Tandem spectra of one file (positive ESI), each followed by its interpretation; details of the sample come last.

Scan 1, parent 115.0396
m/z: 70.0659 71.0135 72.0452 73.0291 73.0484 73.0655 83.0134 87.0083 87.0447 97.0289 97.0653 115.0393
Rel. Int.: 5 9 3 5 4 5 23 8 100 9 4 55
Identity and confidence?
Mass differences fit CO to 87.0447, CH4O to 83.0134. By mass alone: 97.0289 C5H5O2+, 87.0447 C4H7O2+, 87.0083 C3H3O3+, 83.0134 C4H3O2+. Observed at 4.3 min.

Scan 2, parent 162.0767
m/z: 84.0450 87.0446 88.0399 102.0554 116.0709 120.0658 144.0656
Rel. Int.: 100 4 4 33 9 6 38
label: [C4H6NO+ (C2H6O3 lost)] - - [C4H8NO2+ (C2H4O2 lost)] [C5H10NO2+ (CH2O2 lost)] [C4H10NO3+ (C2H2O lost)] [C6H10NO3+ (H2O lost)]
What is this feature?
[M+H]+ of C6H11NO4; best candidate, uncertain: methyl glutamate, COC(=O)C(N)CCC(=O)O. Observed at 4.4 min.
Chance of each structure for C6H11NO4 [M+H]+: methyl glutamate, COC(=O)C(N)CCC(=O)O 0.60 | other 0.40

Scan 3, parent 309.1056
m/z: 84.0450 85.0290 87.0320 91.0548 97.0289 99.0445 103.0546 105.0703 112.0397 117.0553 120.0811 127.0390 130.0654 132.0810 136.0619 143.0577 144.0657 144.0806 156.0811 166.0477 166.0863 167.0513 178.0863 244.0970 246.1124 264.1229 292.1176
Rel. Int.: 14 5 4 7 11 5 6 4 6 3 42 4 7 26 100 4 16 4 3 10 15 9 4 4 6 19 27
label: [C4H6NO+] [C4H5O2+] - [C7H7+] [C5H5O2+] [C5H7O2+] [C8H7+] [C8H9+] [C5H6NO2+] - [C8H10N+] - [C9H8N+] [C9H10N+] - - [C6H10NO3+] - - [C6H9NNaO3+] [C9H12NO2+] - [C10H12NO2+] - - - -
Which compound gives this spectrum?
Tentative composition C12H18N2NaO6+. This ion alone may not settle the call. Observed at 4.3 min.

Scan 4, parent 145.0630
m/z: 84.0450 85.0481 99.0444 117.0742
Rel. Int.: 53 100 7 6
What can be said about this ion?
By mass alone: 99.0444 C5H7O2+, 84.0450 C4H6NO+. Commonly read as 84.0450 (glutamate or glutamine fragment), though other structures fit. Observed at 4.1 min.

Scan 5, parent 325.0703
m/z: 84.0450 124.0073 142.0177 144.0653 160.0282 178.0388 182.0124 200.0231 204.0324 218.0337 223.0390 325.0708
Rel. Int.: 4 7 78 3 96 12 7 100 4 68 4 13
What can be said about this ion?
Likely calcium adduct ion: CaC12H17N2O6+. Observed at 4.1 min.

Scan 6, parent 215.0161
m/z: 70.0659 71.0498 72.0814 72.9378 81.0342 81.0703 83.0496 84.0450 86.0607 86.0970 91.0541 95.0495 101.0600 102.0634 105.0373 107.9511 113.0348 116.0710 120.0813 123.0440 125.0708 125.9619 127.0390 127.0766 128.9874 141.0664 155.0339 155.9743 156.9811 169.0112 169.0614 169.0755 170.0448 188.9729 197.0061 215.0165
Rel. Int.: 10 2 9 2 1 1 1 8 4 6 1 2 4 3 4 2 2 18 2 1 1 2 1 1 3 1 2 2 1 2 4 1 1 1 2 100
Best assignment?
Mass differences fit H2O to 197.0061, CH2O2 to 169.0112. Observed at 4.3 min.

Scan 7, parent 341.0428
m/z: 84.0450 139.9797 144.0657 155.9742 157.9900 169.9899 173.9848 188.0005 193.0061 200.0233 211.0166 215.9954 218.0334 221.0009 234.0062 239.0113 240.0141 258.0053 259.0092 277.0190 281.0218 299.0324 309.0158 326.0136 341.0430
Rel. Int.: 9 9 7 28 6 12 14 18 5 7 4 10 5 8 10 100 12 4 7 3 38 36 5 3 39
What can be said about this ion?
Mass differences fit C2H2O to 299.0324, C2H4O2 to 281.0218. By mass alone: 144.0657 C6H10NO3+, 84.0450 C4H6NO+. Observed at 4.2 min.

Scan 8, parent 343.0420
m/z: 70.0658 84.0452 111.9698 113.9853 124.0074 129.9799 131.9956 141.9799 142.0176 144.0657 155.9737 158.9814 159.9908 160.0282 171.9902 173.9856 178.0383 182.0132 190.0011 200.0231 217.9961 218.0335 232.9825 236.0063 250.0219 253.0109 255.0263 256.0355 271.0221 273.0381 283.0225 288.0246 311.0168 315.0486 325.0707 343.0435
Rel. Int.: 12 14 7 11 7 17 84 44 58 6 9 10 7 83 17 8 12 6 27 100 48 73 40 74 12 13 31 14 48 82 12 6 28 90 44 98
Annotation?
Likely metal adduct ion. Observed at 4.2 min.

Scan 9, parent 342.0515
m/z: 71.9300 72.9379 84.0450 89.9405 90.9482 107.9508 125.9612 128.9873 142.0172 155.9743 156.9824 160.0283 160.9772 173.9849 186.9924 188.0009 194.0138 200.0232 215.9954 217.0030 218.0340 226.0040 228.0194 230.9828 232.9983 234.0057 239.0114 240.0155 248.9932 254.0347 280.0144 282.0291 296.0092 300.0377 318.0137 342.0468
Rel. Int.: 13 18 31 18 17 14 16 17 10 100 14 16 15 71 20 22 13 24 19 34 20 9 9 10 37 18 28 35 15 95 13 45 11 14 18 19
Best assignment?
Likely iron adduct ion: FeC12H18N2O6+. Observed at 4.2 min.

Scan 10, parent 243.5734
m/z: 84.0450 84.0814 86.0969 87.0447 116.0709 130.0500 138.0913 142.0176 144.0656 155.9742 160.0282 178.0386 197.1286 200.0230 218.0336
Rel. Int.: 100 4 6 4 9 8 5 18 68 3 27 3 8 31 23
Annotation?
Unknown. Observed at 4.1 min.

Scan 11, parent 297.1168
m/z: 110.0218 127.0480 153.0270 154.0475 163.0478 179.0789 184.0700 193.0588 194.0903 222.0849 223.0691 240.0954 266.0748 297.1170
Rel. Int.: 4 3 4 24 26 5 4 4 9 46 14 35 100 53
label: [C3H5NNaO2+] - - [C5H9NNaO3+] [C6H8N2NaO2+] - [C5H11N3NaO3+] - [C7H13N3NaO2+] [C8H13N3NaO3+ (C2H5NO2 lost)] [C8H12N2NaO4+ (C2H6N2O lost)] [C8H15N3NaO4+ (C2H3NO lost)] [C9H13N3NaO5+ (CH5N lost)] [C10H18N4NaO5+ precursor]
What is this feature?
Tentative composition C10H18N4NaO5+. Observed at 4.4 min.
Chance of each structure for C10H18N4O5 [M+Na]+: CNC(=O)NCC(NC(=O)CCNC(C)=O)C(=O)O (in silico) 0.13 | other 0.87

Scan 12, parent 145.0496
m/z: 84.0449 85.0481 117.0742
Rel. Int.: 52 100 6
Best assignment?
Tentative composition C6H9O4+. Observed at 4.2 min.

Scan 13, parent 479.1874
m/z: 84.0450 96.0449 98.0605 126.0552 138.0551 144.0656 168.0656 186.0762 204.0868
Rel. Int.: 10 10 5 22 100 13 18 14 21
label: [C4H6NO+] [C5H6NO+] [C5H8NO+] [C6H8NO2+] [C7H8NO2+] [C6H10NO3+] [C8H10NO3+] [C8H12NO4+] [C8H14NO5+]
What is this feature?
Likely (NAG)(NAM)-None, CC(=O)NC1C(OC2C(CO)OC(O)C(NC(C)=O)C2OC(C)C(=O)O)OC(CO)C(O)C1O or a close isomer (C19H32N2O13, [M+H-H2O]+). Observed at 4.1 min.
Chance of each structure: (NAG)(NAM)-None, CC(=O)NC1C(OC2C(CO)OC(O)C(NC(C)=O)C2OC(C)C(=O)O)OC(CO)C(O)C1O as [M+H-H2O]+ 0.26 | (NAG)(anNAM)-None, CC(=O)NC1C(OC2C3COC(O3)C(NC(C)=O)C2OC(C)C(=O)O)OC(CO)C(O)C1O as [M+H]+ 0.07 | beta-MurNAc-(1->4)-GlcpNAc, CC(=O)NC1C(O)OC(CO)C(OC2OC(CO)C(O)C(OC(C)C(=O)O)C2NC(C)=O)C1O as [M+H-H2O]+ 0.07 | CC(=O)NC1C(OC(=O)C(C)OC2C(O)C(CO)OC(O)C2NC(C)=O)OC(CO)C(O)C1O as [M+H-H2O]+ 0.03 | other 0.57

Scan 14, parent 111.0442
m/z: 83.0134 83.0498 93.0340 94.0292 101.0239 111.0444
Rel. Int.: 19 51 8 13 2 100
label: [C4H3O2+ (C2H4 lost)] [C5H7O+ (CO lost)] [C6H5O+ (H2O lost)] - - [C6H7O2+ precursor]
Best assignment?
C6H7O2+; most likely C6H6O2 as [M+H]+. No structure assigned. This scan alone may not settle the call. Observed at 4.2 min.
Chance of each structure for C6H6O2 [M+H]+: 5-Methylfurfural, Cc1ccc(C=O)o1 0.26 | 2-Furanacetaldehyde, O=CCc1ccco1 0.06 | Hydroquinone, Oc1ccc(O)cc1 0.04 | Resorcinol, Oc1cccc(O)c1 0.03 | 4-methylfuran-2-carbaldehyde, Cc1coc(C=O)c1 0.03 | other 0.58

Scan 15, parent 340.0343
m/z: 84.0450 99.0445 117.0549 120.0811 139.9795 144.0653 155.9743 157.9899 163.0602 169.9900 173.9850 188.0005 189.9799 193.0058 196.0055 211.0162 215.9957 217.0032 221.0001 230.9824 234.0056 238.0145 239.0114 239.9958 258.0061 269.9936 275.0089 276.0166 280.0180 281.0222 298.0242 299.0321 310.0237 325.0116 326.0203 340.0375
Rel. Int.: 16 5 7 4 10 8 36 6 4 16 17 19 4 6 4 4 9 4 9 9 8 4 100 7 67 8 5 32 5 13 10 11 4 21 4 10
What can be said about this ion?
Likely iron adduct ion: FeC12H16N2O6+. Observed at 4.1 min.

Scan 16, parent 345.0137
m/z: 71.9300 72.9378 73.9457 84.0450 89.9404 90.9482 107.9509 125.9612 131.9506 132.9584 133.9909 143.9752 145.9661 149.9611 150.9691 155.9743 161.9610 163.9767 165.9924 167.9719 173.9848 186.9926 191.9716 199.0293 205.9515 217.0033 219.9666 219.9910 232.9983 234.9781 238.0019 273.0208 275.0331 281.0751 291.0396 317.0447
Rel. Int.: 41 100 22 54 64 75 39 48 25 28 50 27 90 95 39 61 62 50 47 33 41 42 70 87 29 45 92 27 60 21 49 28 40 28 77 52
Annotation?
Likely inorganic or metal-containing ion. Observed at 4.3 min.

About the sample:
Study organism: Streptomyces
Instrument: Q Exactive
Genotype: wild type
Extract: methanol
Data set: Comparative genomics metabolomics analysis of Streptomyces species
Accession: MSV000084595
